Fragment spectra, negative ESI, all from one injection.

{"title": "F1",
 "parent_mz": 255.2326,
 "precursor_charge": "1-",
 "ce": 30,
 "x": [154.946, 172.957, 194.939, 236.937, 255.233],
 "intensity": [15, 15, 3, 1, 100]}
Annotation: Ion formula probably C16H31O2-. RT 17.6 min.

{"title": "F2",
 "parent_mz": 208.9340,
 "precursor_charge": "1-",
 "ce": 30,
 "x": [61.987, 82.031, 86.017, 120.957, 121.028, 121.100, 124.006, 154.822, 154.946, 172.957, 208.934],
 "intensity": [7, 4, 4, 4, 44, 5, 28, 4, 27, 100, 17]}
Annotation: Reads as metal adduct ion. Confidence 0.69. RT 17.5 min.

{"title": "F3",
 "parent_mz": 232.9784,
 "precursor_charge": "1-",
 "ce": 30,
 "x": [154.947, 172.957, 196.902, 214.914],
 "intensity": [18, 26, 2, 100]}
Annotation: Reads as inorganic or metal-containing ion. Confidence 0.80. The spectrum may be mixed. RT 17.6 min.

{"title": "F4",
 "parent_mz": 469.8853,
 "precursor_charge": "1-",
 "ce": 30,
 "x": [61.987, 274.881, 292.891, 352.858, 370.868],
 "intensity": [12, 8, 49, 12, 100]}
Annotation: Reads as inorganic or metal-containing ion. Confidence 0.80. RT 17.6 min.

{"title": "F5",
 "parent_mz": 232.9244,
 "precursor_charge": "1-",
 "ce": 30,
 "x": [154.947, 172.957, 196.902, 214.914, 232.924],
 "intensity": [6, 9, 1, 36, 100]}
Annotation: Reads as inorganic or metal-containing ion. Confidence 0.80. RT 17.6 min.

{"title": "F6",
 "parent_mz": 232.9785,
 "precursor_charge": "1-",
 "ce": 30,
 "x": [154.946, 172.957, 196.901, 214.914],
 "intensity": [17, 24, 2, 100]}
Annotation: Reads as inorganic or metal-containing ion. Confidence 0.80. The spectrum may be mixed. RT 17.5 min.

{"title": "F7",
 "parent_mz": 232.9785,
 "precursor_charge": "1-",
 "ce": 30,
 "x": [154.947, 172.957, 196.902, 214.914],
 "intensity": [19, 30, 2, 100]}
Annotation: Reads as inorganic or metal-containing ion. Confidence 0.80. The spectrum may be mixed. RT 17.6 min.

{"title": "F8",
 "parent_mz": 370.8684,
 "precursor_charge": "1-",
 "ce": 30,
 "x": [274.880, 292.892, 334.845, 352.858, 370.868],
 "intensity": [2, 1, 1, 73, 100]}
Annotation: Reads as inorganic or metal-containing ion. Confidence 0.80. RT 17.6 min.

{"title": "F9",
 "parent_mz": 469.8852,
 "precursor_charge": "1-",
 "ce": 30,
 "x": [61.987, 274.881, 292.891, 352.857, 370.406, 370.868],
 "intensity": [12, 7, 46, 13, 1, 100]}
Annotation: Reads as inorganic or metal-containing ion. Confidence 0.80. RT 17.5 min.

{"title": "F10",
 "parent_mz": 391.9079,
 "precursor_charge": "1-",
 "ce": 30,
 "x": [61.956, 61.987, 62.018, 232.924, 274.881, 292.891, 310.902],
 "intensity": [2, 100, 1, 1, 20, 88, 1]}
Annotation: Reads as inorganic or metal-containing ion. Confidence 0.80. RT 17.6 min.

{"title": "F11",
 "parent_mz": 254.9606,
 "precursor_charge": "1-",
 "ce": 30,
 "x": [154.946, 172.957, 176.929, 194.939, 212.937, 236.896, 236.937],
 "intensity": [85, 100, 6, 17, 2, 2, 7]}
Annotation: Reads as inorganic or metal-containing ion. Confidence 0.80. The spectrum may be mixed. RT 17.6 min.

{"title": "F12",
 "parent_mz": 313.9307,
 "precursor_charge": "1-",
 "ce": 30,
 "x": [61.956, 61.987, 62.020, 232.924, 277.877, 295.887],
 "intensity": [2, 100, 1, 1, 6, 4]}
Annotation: Reads as inorganic or metal-containing ion. Confidence 0.80. RT 17.6 min.

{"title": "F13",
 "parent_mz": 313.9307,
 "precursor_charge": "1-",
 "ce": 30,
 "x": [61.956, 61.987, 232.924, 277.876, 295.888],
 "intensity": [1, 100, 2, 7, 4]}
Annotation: Reads as inorganic or metal-containing ion. Confidence 0.80. RT 17.5 min.

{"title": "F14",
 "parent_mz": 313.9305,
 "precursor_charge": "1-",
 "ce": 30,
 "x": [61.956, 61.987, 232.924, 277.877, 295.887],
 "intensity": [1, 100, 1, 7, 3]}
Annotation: Reads as inorganic or metal-containing ion. Confidence 0.80. RT 17.6 min.

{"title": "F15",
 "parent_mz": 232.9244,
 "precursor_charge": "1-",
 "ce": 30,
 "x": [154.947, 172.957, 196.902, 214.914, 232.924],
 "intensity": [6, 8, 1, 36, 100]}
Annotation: Reads as inorganic or metal-containing ion. Confidence 0.80. RT 17.6 min.

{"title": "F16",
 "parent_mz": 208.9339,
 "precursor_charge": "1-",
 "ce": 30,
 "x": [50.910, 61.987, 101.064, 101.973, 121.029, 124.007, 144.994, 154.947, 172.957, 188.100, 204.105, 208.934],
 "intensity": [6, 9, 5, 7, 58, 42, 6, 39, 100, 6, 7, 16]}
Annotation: Reads as metal adduct ion. Confidence 0.69. RT 17.6 min.

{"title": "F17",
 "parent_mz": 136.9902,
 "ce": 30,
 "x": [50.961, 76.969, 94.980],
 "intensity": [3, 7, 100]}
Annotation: Reads as inorganic or metal-containing ion. A better scan would help confirm this. Confidence 0.73. RT 17.5 min.

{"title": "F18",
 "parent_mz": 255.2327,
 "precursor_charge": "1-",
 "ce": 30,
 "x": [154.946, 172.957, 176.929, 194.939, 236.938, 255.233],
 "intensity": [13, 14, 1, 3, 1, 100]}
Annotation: Ion formula probably C16H31O2-. RT 17.7 min.

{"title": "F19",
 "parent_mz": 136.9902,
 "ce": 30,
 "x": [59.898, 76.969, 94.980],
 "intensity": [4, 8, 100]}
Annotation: Reads as inorganic or metal-containing ion. A better scan would help confirm this. Confidence 0.68. RT 17.6 min.

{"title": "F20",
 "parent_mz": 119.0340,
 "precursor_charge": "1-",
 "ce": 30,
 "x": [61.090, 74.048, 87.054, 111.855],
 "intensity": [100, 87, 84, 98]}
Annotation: Ion formula probably C4H7O4-. This ion alone may not settle the call. Much of the strong signal is not assigned to this ion. RT 17.6 min.

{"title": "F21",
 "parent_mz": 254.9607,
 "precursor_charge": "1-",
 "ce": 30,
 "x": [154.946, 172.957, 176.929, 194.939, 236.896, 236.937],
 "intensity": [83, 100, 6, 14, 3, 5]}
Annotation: Reads as inorganic or metal-containing ion. Confidence 0.80. The spectrum may be mixed. RT 17.6 min.

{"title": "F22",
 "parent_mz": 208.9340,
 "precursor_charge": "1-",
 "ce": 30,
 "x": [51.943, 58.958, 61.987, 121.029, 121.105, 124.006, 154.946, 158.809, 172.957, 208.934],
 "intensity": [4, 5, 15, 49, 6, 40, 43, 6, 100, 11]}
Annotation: Reads as metal adduct ion. Confidence 0.69. RT 17.7 min.

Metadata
Organism: Mus musculus
Acquired on: Thermo Q Exactive HF-X Orbitrap
Preparation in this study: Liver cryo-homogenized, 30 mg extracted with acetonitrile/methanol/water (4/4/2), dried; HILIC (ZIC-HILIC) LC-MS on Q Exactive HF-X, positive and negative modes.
Extract: acetonitrile/methanol/water 4/4/2
Method: HILIC negative mode
Material: Liver
Genotype: wild type
Treatment: fed (control)
Study: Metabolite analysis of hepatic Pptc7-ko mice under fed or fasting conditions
